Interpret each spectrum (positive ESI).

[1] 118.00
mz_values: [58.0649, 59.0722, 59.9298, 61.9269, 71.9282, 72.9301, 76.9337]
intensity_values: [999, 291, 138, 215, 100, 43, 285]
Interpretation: Likely inorganic or metal-containing ion. A better scan would help confirm this. Observed at 18.1 min.

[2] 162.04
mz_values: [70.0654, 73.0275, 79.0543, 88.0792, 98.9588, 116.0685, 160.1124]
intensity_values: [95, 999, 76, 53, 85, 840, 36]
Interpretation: Unassigned. Observed at 18.0 min.

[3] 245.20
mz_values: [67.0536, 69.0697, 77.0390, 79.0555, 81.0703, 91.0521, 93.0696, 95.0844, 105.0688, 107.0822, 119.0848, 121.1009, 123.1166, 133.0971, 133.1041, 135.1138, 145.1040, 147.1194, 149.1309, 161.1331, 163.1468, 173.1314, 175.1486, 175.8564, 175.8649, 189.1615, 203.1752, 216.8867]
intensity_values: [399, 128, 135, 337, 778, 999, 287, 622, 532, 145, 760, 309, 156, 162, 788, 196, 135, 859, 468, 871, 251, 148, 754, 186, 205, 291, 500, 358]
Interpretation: Likely inorganic or metal-containing ion. A better scan would help confirm this. Observed at 18.0 min.

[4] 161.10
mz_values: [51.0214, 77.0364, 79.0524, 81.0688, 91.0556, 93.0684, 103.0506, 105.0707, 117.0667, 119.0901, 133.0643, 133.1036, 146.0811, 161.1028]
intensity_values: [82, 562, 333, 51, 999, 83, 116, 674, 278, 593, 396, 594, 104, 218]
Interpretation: No annotation. Observed at 18.1 min.

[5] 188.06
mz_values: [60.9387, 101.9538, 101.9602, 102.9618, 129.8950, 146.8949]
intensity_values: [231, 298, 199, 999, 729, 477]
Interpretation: Likely inorganic or metal-containing ion. Observed at 18.1 min.

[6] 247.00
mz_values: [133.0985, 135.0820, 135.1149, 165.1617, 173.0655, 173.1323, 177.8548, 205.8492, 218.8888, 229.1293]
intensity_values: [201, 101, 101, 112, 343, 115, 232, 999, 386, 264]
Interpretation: Likely inorganic or metal-containing ion. A better scan would help confirm this. Observed at 18.0 min.

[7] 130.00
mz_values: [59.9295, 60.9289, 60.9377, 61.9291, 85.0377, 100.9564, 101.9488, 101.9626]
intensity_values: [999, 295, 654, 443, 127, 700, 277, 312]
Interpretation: Likely inorganic or metal-containing ion. Observed at 18.1 min.

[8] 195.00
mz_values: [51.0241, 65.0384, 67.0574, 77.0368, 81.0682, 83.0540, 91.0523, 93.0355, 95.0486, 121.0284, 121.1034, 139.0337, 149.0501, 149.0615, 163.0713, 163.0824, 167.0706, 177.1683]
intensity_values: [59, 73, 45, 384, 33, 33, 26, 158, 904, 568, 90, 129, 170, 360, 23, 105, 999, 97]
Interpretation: No confident match or formula. Observed at 18.1 min.

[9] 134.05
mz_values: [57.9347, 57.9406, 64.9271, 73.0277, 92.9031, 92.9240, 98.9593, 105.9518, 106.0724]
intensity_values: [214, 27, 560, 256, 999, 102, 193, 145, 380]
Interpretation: Likely inorganic or metal-containing ion. A better scan would help confirm this. Observed at 18.1 min.

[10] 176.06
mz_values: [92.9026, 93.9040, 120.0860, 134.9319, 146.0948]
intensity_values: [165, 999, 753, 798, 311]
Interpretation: Likely inorganic or metal-containing ion. A better scan would help confirm this. Observed at 18.0 min.

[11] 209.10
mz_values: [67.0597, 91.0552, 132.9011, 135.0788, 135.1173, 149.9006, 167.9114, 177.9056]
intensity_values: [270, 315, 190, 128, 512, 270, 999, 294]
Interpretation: Likely inorganic or metal-containing ion. A better scan would help confirm this. Observed at 18.0 min.

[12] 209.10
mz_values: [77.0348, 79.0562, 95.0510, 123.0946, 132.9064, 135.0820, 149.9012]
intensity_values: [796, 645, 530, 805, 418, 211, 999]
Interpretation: Likely inorganic or metal-containing ion. A better scan would help confirm this. Observed at 18.1 min.

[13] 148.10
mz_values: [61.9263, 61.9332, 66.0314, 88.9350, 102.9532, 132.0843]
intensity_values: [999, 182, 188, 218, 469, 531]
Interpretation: Likely inorganic or metal-containing ion. A better scan would help confirm this. Observed at 18.1 min.

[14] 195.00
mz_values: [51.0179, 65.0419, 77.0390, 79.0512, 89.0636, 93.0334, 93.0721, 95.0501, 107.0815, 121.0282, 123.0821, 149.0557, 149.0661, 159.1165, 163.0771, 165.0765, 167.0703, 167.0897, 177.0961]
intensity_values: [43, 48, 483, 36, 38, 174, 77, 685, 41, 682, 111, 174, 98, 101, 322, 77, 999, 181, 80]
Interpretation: Unassigned. Observed at 18.0 min.

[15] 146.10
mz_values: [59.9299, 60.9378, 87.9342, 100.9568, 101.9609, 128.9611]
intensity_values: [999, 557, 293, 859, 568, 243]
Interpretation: Likely inorganic or metal-containing ion. Observed at 18.1 min.

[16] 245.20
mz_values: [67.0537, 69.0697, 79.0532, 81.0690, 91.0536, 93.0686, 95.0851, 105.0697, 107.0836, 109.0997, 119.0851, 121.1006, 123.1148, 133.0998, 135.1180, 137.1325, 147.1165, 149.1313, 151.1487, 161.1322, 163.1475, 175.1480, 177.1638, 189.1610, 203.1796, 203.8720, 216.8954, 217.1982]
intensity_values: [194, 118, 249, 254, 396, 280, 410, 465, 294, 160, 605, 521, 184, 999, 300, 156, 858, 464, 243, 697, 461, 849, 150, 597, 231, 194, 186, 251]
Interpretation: Likely inorganic or metal-containing ion. A better scan would help confirm this. Observed at 18.1 min.

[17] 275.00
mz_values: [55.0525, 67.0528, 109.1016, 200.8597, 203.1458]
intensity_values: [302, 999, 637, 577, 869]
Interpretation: Likely inorganic or metal-containing ion. A better scan would help confirm this. Observed at 18.0 min.

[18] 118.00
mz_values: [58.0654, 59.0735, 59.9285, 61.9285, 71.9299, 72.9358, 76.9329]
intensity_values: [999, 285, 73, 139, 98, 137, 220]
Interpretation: Likely inorganic or metal-containing ion. A better scan would help confirm this. Observed at 18.0 min.

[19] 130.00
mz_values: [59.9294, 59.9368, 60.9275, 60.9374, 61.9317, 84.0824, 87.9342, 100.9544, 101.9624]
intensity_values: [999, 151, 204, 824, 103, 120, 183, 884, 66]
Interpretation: Likely inorganic or metal-containing ion. Observed at 18.0 min.

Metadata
Species: Mus musculus
MS platform: ABI Sciex 5600 TripleTOF
Material: serum
Genotype: wild type
Treatment: none (chow diet)
Sample: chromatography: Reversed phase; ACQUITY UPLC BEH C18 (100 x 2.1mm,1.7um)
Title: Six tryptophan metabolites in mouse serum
